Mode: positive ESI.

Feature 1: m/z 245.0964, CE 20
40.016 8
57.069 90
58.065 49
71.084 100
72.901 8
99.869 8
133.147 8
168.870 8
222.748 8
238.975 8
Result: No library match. No formula scored well. Low-mass fragments fit 71.084 C5H11+, 58.065 C3H8N+, 57.069 C4H9+, 40.016 C2H2N+. The spectrum may be mixed. RT = 26.0 min

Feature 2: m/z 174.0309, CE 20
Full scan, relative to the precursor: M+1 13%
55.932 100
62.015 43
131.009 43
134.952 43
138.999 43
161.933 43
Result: Likely inorganic or metal-containing ion. This scan alone may not settle the call. RT = 26.0 min

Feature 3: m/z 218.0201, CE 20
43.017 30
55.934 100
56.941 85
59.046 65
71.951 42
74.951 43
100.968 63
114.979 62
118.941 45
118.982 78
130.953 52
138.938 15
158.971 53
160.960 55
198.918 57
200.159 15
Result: Likely inorganic or metal-containing ion. RT = 26.0 min

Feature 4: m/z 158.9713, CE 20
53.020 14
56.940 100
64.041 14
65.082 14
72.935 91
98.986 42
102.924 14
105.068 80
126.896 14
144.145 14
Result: Likely inorganic or metal-containing ion. This scan alone may not settle the call. RT = 26.0 min

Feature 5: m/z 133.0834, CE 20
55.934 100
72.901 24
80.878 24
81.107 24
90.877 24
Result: Ion formula probably C6H13O3+. This scan alone may not settle the call. Some main peaks are unassigned, so the spectrum may be mixed. RT = 26.0 min

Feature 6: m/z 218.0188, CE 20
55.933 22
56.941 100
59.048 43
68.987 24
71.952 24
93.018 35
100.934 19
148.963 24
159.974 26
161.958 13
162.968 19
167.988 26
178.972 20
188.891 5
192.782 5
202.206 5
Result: Likely inorganic or metal-containing ion. RT = 26.0 min

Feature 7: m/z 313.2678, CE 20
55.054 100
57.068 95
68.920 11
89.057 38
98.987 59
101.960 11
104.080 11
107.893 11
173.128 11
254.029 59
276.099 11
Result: Ion formula probably C19H37O3+. This scan alone may not settle the call. Some main peaks are unassigned, so the spectrum may be mixed. RT = 26.0 min

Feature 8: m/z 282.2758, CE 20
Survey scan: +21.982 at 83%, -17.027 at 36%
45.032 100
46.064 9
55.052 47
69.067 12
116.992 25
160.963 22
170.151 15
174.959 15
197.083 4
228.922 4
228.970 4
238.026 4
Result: Ion formula probably C18H36NO+. This scan alone may not settle the call. Some main peaks are unassigned, so the spectrum may be mixed. RT = 26.0 min

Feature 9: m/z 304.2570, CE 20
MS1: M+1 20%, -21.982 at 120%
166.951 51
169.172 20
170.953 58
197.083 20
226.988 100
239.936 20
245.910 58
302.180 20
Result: Ion formula probably C18H35NNaO+. Another ion of the same compound would help confirm this. Some main peaks are unassigned, so the spectrum may be mixed. RT = 26.0 min

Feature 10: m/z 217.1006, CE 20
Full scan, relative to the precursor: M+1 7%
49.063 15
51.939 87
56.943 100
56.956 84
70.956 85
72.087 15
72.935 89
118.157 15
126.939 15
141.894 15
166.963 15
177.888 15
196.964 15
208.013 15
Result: Likely inorganic or metal-containing ion. This scan alone may not settle the call. RT = 26.0 min

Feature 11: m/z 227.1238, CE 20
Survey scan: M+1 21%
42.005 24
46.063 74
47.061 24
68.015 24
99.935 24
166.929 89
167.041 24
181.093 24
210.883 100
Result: Ion formula probably C12H19O4+. This scan alone may not settle the call. Some main peaks are unassigned, so the spectrum may be mixed. RT = 26.0 min

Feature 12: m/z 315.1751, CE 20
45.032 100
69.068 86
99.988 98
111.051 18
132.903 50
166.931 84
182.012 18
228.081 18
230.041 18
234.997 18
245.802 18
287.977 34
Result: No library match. No formula scored well. Low-mass fragments fit 69.068 C5H9+, 45.032 C2H5O+. RT = 26.0 min

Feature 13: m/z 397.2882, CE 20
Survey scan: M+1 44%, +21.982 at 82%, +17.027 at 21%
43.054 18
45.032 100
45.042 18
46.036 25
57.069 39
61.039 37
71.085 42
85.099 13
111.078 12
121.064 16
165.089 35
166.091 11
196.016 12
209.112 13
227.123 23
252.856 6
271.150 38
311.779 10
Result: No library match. No formula scored well. Low-mass fragments fit 85.099 C6H13+, 71.085 C5H11+, 57.069 C4H9+, 45.032 C2H5O+, 43.054 C3H7+. RT = 26.0 min

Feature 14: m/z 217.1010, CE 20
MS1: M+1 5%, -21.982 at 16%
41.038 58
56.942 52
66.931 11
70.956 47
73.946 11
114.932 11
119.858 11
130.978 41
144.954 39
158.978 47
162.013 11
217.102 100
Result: Likely inorganic or metal-containing ion. This scan alone may not settle the call. RT = 26.0 min

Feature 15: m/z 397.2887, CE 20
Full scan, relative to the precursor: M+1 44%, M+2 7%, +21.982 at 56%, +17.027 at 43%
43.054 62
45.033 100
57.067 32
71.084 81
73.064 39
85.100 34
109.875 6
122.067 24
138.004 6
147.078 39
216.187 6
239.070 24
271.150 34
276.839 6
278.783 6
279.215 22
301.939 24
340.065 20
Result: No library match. No formula scored well. Low-mass fragments fit 85.100 C6H13+, 71.084 C5H11+, 45.033 C2H5O+, 43.054 C3H7+. RT = 26.0 min

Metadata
Source: Homo sapiens
MS platform: Bruker TIMS tof MS
Study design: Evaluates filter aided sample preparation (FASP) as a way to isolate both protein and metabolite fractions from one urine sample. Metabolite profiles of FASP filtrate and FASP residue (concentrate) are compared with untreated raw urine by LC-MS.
Extract: untreated raw urine
Material: urine
This injection: chromatography: Reversed phase; Bruker Intensity Solo 1.8 C18-2 (2.1 × 100 mm 1.8 μm 90 Å); factor: Metabolite peak Area
Data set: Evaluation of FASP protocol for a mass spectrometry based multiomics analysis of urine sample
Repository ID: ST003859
